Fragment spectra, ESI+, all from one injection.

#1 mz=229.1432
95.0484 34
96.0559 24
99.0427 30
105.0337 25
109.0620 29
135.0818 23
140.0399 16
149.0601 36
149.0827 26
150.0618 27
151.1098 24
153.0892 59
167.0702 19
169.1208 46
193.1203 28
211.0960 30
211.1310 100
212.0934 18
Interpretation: Mass differences fit C2H4O2 to 169.1208. Main product ions: 211.1310 C12H19O3+, 169.1208 C10H17O2+, 149.0601 C9H9O2+, 95.0484 C6H7O+. Ion formula C12H21O4+; adduct and structure open. tR 2.2 min.

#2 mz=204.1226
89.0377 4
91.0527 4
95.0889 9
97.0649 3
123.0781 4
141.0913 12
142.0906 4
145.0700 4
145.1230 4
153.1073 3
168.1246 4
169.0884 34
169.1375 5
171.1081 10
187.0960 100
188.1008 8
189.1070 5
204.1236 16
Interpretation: Mass differences fit NH3 to 187.0960. Ion C9H18NO4+, likely [M+NH4]+ of C9H14O4; structure open. This scan alone may not settle the call. Estimated probability 0.90. tR 2.4 min.

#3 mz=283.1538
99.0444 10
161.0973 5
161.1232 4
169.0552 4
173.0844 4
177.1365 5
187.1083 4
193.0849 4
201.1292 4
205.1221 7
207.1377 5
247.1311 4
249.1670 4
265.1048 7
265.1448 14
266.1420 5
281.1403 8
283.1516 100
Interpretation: Mass differences fit 2 H2O to 247.1311. Ion C15H23O5+, likely [M+H]+ of C15H22O5; structure open. tR 2.4 min.

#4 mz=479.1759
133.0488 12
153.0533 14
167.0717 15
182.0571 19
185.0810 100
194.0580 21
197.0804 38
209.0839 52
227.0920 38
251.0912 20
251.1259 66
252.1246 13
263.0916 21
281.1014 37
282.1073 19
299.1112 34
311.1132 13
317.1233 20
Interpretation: Mass differences fit C6H10O5 to 317.1233, C6H12O6 to 299.1112. [M+H]+ of C20H30O13; probably Kelampayoside A, COc1cc(OC2OC(COC3OCC(O)(CO)C3O)C(O)C(O)C2O)cc(OC)c1OC or a near isomer. Estimated probability 0.86. tR 2.2 min.
Ranked candidates for C20H30O13 [M+H]+: Kelampayoside A, COc1cc(OC2OC(COC3OCC(O)(CO)C3O)C(O)C(O)C2O)cc(OC)c1OC: 0.23 | COc1cc(OC2OC(COC3OCC(O)C(O)C3O)C(O)C(O)C2O)cc(OC)c1OC: 0.03 | none of these: 0.74

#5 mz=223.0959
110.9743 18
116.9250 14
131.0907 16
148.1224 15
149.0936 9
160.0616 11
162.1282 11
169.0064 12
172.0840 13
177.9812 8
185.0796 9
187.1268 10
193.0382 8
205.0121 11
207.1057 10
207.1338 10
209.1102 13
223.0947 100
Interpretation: Tentative composition C12H15O4+. This scan alone may not settle the call. tR 2.1 min.

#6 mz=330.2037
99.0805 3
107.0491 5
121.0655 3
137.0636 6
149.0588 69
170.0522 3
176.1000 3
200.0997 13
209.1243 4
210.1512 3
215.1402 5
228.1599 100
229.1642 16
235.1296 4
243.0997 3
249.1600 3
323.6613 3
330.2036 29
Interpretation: Tentative composition C18H29NNaO3+. This scan alone may not settle the call. Estimated probability 0.85. tR 2.3 min.

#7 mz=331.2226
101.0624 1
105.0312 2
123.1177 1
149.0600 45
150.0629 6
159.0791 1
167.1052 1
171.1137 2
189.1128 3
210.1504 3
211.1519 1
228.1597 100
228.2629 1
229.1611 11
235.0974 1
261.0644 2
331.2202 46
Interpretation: Formula candidates: C16H31N2O5+, score 0.69. The first would be C16H30N2O5 as [M+H]+. tR 2.4 min.

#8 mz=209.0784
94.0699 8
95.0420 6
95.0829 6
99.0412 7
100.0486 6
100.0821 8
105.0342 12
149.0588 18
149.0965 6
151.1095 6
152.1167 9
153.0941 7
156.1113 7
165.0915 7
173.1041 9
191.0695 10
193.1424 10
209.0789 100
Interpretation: Tentative composition C9H14NaO4+. tR 2.1 min.

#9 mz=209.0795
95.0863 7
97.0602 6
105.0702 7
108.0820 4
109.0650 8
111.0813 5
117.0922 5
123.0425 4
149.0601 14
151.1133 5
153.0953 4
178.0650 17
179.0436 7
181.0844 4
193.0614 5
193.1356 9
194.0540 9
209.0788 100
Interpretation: Mass differences fit CO to 181.0844. Tentative composition C9H14NaO4+. This scan alone may not settle the call. tR 2.3 min.

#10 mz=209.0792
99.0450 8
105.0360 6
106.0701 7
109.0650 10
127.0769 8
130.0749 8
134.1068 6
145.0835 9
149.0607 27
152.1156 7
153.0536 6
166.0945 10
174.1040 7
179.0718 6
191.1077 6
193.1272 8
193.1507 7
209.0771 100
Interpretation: Tentative composition C9H14NaO4+. This scan alone may not settle the call. tR 2.1 min.

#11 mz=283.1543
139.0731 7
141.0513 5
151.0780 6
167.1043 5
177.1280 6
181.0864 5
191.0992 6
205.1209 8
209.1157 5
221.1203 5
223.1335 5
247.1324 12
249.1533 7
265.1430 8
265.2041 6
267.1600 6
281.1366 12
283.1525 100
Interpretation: Mass differences fit H2O to 265.1430, 2 H2O to 247.1324, C2H4O2 to 223.1335. Main product ions: 265.1430 C15H21O4+, 247.1324 C15H19O3+, 205.1209 C13H17O2+, 177.1280 C12H17O+. Ion C15H23O5+, likely [M+H]+ of C15H22O5; structure open. tR 2.3 min.

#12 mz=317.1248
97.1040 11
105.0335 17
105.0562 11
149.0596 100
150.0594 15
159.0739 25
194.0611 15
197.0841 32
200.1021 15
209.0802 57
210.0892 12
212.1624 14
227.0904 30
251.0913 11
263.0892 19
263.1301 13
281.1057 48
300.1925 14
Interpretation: Ion C14H21O8+, likely [M+H]+ of C14H20O8; structure open. This scan alone may not settle the call. Estimated probability 0.72. tR 2.1 min.

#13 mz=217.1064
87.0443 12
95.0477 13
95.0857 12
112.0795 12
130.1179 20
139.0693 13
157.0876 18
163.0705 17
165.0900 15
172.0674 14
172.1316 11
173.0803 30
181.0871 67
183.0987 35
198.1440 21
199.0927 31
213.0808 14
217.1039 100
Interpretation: Fragments with one fitting formula: 95.0857 C7H11+, 87.0443 C4H7O2+. tR 2.3 min.

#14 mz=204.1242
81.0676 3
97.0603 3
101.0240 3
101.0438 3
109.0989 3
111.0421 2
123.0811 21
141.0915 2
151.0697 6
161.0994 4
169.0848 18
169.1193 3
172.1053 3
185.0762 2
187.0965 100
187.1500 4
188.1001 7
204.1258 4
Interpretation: Mass differences fit NH3 to 187.0965. Ion C9H18NO4+, likely [M+NH4]+ of C9H14O4; structure open. This scan alone may not settle the call. Estimated probability 0.77. tR 2.3 min.

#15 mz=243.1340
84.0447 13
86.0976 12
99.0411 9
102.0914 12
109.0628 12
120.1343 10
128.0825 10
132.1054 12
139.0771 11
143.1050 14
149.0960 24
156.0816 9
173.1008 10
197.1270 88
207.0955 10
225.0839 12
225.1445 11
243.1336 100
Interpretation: Mass differences fit CH2O2 to 197.1270. Peaks explained: 197.1270 C10H17N2O2+, 149.0960 C10H13O+, 84.0447 C4H6NO+. Ion C11H19N2O4+, likely [M+H]+ of C11H18N2O4; structure open. tR 2.2 min.

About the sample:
Study organism: Homo sapiens
Mass spectrometer: maXis
Preparation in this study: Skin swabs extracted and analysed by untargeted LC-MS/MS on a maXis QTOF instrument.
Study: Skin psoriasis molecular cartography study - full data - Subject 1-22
